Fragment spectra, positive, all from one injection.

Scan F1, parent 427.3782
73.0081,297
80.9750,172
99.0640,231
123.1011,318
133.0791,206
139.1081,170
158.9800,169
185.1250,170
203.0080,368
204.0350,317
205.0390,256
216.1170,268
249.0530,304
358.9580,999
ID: Composition C26H51O4+; not identified further. This scan alone may not settle the call. Much of the strong signal is not assigned to this ion. Eluted at 517 s.

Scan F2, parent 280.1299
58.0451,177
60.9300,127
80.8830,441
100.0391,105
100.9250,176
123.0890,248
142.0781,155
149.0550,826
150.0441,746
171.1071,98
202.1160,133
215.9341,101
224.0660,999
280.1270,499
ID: Neutral losses: C4H8 to 224.0660. Eluted at 514 s.

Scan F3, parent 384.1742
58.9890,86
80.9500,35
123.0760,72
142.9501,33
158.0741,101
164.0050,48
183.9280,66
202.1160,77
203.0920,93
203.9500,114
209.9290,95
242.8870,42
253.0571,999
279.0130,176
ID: Tentative composition C21H26N3O2S+. Eluted at 518 s.

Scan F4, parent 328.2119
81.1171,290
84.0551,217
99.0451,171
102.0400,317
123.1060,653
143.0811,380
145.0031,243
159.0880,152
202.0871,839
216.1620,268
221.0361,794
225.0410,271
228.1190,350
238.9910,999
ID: No confident match or formula. Eluted at 519 s.

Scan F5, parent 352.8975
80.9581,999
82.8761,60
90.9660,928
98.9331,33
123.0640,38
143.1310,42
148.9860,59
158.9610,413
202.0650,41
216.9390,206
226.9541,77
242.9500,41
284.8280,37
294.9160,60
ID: Likely inorganic or metal-containing ion. Eluted at 516 s.

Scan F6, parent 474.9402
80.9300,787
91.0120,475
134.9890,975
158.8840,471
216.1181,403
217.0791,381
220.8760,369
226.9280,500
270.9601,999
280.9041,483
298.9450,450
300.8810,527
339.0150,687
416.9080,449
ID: Likely inorganic or metal-containing ion. Eluted at 514 s.

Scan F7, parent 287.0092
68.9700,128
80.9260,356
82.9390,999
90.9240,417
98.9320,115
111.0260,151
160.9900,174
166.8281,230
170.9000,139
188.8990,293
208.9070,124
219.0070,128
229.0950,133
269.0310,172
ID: Likely inorganic or metal-containing ion. Eluted at 515 s.

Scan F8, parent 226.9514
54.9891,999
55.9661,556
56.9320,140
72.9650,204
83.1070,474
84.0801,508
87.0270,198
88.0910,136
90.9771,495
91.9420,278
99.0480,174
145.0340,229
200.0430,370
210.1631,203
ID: Unassigned. Eluted at 514 s.

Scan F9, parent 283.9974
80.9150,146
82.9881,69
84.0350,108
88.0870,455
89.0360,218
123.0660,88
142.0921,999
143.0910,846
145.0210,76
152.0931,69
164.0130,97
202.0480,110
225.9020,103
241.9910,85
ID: Not annotated. Eluted at 514 s.

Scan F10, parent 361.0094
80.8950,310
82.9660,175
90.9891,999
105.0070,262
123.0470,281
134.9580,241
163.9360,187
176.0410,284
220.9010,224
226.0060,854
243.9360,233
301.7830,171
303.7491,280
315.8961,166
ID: Likely inorganic or metal-containing ion. This scan alone may not settle the call. Eluted at 519 s.

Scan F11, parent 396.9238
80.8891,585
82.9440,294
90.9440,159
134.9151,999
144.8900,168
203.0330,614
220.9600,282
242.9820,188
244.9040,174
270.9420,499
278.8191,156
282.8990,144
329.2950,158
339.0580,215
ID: Likely inorganic or metal-containing ion. Eluted at 517 s.

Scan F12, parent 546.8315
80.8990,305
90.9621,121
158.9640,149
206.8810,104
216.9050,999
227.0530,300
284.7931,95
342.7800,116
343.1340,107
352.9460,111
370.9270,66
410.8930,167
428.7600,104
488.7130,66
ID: Likely inorganic or metal-containing ion. Eluted at 518 s.

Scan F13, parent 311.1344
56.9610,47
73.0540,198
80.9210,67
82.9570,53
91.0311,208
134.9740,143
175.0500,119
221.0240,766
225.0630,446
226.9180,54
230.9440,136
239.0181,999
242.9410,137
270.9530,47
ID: Likely siloxane background ion. This scan alone may not settle the call. Eluted at 516 s.

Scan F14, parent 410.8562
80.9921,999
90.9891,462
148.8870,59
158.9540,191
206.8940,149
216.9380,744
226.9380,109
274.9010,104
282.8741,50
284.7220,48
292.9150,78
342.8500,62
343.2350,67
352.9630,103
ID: Likely inorganic or metal-containing ion. Eluted at 516 s.

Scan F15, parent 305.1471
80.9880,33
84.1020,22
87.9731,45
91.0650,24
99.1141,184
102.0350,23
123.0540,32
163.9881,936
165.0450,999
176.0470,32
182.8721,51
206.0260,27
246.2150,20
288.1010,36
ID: Composition C14H22N2NaO4+; not identified further. This scan alone may not settle the call. Much of the strong signal is not assigned to this ion. Eluted at 516 s.

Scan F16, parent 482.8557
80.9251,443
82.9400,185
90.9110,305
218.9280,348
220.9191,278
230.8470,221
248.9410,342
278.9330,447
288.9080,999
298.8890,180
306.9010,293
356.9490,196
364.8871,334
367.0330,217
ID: Likely inorganic or metal-containing ion. Eluted at 516 s.

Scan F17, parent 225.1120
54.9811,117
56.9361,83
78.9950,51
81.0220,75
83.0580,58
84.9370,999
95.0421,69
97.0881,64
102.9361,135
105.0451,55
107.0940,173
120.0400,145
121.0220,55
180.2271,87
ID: Composition C12H17O4+; not identified further. This scan alone may not settle the call. Much of the strong signal is not assigned to this ion. Eluted at 516 s.

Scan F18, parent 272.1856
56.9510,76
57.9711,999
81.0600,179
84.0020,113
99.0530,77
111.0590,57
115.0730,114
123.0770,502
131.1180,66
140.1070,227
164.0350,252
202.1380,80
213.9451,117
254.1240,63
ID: Tentative composition C14H26NO4+. Much of the strong signal is not assigned to this ion. Eluted at 514 s.

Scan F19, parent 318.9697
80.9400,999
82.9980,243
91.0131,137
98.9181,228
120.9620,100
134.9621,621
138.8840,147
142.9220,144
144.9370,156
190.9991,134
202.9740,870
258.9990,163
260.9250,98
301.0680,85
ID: Likely inorganic or metal-containing ion. Eluted at 516 s.

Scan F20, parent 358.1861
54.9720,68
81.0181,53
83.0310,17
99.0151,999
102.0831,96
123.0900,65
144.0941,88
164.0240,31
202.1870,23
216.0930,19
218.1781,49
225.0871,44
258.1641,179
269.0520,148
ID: Composition C17H28NO7+; not identified further. This scan alone may not settle the call. Much of the strong signal is not assigned to this ion. Eluted at 513 s.

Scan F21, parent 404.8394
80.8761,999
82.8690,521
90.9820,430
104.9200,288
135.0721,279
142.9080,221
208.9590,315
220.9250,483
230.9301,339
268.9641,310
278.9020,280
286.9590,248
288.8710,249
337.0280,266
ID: Likely inorganic or metal-containing ion. Eluted at 519 s.

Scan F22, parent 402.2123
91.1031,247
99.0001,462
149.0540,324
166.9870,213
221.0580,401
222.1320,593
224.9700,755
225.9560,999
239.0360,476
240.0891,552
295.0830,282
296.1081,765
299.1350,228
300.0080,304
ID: Tentative composition C19H32NO8+. This ion alone may not settle the call. Much of the strong signal is not assigned to this ion. Eluted at 519 s.

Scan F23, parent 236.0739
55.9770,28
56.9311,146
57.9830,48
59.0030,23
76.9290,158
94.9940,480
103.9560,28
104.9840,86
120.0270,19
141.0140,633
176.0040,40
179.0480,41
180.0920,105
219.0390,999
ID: Composition C12H14NO2S+; not identified further. This scan alone may not settle the call. Much of the strong signal is not assigned to this ion. Eluted at 516 s.

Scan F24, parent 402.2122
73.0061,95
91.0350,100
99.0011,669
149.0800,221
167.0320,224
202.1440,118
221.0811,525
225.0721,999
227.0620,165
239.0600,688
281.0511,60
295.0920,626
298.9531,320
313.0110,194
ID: Likely siloxane background ion. This scan alone may not settle the call. Eluted at 516 s.

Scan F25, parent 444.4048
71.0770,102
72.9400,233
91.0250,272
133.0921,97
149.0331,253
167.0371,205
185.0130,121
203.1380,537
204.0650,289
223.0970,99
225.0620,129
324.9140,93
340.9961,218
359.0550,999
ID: Tentative composition C26H54NO4+. Much of the strong signal is not assigned to this ion. Eluted at 516 s.

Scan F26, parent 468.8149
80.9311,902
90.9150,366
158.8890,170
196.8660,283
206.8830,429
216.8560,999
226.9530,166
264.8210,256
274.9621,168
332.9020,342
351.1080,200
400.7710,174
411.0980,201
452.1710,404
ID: Likely inorganic or metal-containing ion. Eluted at 518 s.

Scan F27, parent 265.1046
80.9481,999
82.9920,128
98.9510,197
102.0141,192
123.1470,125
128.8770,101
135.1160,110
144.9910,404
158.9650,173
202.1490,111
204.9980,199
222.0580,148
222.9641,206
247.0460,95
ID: No annotation. Eluted at 514 s.

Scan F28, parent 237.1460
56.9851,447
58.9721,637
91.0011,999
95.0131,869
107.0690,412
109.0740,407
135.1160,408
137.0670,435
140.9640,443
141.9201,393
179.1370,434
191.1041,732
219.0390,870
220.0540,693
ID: Neutral losses: C2H6O to 191.1041. Eluted at 517 s.

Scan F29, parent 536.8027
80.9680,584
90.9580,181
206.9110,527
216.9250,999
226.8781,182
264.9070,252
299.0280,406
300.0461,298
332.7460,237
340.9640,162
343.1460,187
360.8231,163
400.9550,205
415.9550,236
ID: Likely inorganic or metal-containing ion. Eluted at 516 s.

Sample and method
Species: Homo sapiens
Instrument: Orbitrap Eclipse
Preparation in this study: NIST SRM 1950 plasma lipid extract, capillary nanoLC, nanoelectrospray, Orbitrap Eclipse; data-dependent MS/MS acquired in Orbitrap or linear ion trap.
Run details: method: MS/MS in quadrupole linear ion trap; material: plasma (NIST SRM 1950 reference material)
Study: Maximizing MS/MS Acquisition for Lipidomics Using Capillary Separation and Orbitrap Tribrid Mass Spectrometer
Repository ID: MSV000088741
